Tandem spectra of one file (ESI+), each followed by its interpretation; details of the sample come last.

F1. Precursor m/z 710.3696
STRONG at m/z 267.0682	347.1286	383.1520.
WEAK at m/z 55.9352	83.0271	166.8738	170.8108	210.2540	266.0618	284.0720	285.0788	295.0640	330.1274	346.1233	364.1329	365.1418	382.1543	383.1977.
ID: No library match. Tentative formulas, best first: C35H56N3O10S+ (score 0.11, explains 85%). It comes off at 465 s.

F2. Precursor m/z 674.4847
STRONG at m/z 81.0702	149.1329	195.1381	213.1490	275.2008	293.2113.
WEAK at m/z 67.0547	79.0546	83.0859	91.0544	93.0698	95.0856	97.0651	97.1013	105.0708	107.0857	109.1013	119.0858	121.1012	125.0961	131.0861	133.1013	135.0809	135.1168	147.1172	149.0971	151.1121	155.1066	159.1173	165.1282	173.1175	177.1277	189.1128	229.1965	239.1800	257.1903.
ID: C36H68NO10+; most likely C36H64O10 as [M+NH4]+. No structure assigned. It comes off at 465 s.
Peak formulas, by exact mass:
67.0547 C5H7+
79.0546 C6H7+
81.0702 C6H9+
83.0859 C6H11+
91.0544 C7H7+
93.0698 C7H9+
95.0856 C7H11+
97.0651 C6H9O+
97.1013 C7H13+
105.0708 C8H9+
107.0857 C8H11+
109.1013 C8H13+
119.0858 C9H11+
121.1012 C9H13+
125.0961 C8H13O+
131.0861 C10H11+
133.1013 C10H13+
135.0809 C9H11O+
135.1168 C10H15+
147.1172 C11H15+
149.0971 C10H13O+
149.1329 C11H17+
151.1121 C10H15O+
155.1066 C9H15O2+
159.1173 C12H15+
165.1282 C11H17O+
173.1175 C9H17O3+
177.1277 C12H17O+
189.1128 C9H17O4+
195.1381 C12H19O2+
213.1490 C12H21O3+
239.1800 C18H23+
257.1903 C18H25O+
275.2008 C18H27O2+
293.2113 C18H29O3+

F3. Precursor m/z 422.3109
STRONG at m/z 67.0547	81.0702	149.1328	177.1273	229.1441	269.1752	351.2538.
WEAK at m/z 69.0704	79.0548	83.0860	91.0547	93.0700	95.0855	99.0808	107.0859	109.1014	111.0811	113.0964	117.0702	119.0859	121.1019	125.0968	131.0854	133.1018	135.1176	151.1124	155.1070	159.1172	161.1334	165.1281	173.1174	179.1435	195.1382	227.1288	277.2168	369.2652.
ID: Tentative composition C21H44NO7+. It comes off at 463 s.
Peak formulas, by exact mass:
67.0547 C5H7+
69.0704 C5H9+
79.0548 C6H7+
81.0702 C6H9+
83.0860 C6H11+
91.0547 C7H7+
93.0700 C7H9+
95.0855 C7H11+
99.0808 C6H11O+
107.0859 C8H11+
109.1014 C8H13+
111.0811 C7H11O+
113.0964 C7H13O+
117.0702 C9H9+
119.0859 C9H11+
121.1019 C9H13+
125.0968 C8H13O+
131.0854 C10H11+
133.1018 C10H13+
135.1176 C10H15+
149.1328 C11H17+
151.1124 C10H15O+
155.1070 C9H15O2+
159.1172 C12H15+
161.1334 C12H17+
165.1281 C11H17O+
173.1174 C9H17O3+
177.1273 C12H17O+
179.1435 C12H19O+
195.1382 C12H19O2+
227.1288 C12H19O4+
229.1441 C12H21O4+
277.2168 C18H29O2+
351.2538 C21H35O4+
369.2652 C21H37O5+

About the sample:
MS platform: Q Exactive
Material: Buns
Extract: methanol-water 1:1
Method: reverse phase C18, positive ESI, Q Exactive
Dataset: Burger ingredients common human diet
